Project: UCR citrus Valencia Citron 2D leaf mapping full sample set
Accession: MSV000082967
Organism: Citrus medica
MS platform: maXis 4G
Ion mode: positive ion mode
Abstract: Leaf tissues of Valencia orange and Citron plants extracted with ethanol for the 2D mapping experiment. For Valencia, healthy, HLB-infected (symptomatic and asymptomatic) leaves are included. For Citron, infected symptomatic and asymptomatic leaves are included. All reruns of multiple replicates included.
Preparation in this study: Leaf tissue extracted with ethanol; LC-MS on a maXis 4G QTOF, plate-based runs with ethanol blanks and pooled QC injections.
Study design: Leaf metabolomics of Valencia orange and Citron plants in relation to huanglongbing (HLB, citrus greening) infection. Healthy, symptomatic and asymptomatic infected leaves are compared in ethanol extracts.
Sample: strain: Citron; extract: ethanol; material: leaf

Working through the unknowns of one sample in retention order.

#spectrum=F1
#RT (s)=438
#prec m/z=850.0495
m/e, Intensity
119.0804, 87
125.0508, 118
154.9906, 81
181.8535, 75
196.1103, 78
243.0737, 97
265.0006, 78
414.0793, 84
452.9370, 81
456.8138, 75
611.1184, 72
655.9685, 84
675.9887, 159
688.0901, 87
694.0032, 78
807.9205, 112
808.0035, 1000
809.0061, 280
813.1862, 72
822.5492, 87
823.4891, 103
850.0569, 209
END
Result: Precursor loses C3H6 to 808.0035.

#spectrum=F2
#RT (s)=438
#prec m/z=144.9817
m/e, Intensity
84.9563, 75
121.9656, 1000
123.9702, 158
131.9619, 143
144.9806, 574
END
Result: Tentative composition C2H7ClO3P+. Some main peaks are unassigned, so the spectrum may be mixed.

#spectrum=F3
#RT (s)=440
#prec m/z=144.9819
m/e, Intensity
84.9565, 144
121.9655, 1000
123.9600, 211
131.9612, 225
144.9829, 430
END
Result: Likely inorganic or metal-containing ion.

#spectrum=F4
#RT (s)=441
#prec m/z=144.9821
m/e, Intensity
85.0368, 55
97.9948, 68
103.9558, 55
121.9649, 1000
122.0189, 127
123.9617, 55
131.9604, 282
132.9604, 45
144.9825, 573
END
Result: Tentative composition C5H2N2NaS+. This scan alone may not settle the call. Some main peaks are unassigned, so the spectrum may be mixed.

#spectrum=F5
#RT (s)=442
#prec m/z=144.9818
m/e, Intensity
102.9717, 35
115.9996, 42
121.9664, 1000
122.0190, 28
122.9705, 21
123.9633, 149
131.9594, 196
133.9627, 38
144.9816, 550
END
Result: Likely inorganic or metal-containing ion.

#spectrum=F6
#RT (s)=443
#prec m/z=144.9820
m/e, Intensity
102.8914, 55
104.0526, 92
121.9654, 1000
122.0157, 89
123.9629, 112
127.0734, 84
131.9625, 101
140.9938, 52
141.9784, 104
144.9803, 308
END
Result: Likely inorganic or metal-containing ion.

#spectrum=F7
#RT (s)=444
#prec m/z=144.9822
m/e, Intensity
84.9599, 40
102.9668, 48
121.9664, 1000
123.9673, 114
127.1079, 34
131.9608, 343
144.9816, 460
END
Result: Likely inorganic or metal-containing ion.

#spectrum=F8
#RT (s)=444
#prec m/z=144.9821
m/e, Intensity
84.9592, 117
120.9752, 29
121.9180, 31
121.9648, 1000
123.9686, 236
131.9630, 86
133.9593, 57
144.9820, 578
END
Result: Likely inorganic or metal-containing ion.

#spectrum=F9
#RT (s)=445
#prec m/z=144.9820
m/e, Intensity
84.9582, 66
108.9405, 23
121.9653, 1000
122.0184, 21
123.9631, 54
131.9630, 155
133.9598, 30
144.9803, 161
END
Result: Likely inorganic or metal-containing ion.

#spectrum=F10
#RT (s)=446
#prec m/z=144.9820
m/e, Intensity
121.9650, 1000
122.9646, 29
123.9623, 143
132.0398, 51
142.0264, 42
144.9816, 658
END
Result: Tentative composition C2H7ClO3P+. Some main peaks are unassigned, so the spectrum may be mixed.

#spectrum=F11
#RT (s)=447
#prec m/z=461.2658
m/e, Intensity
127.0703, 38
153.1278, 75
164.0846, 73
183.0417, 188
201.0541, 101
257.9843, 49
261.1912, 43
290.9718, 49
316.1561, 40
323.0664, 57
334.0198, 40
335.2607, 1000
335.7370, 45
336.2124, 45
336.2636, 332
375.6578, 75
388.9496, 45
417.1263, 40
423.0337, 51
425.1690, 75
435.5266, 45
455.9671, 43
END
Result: Tentative composition C23H42O7P+.

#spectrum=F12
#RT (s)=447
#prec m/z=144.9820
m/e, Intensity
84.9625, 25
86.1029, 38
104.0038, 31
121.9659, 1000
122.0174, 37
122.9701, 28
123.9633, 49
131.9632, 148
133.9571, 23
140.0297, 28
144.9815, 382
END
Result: Tentative composition C5H2N2NaS+. This scan alone may not settle the call. Some main peaks are unassigned, so the spectrum may be mixed.

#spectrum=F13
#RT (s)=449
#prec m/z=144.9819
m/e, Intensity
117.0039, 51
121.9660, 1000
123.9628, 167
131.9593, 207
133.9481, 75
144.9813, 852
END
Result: Likely inorganic or metal-containing ion.

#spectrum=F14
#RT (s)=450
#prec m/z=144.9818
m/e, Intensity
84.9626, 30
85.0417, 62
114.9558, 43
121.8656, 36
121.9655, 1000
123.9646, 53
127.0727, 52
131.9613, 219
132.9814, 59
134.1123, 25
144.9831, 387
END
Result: Likely inorganic or metal-containing ion.

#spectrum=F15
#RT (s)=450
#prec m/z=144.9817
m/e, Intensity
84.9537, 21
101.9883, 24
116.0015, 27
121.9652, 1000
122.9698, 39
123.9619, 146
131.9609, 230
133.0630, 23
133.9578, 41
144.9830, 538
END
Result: Likely inorganic or metal-containing ion.
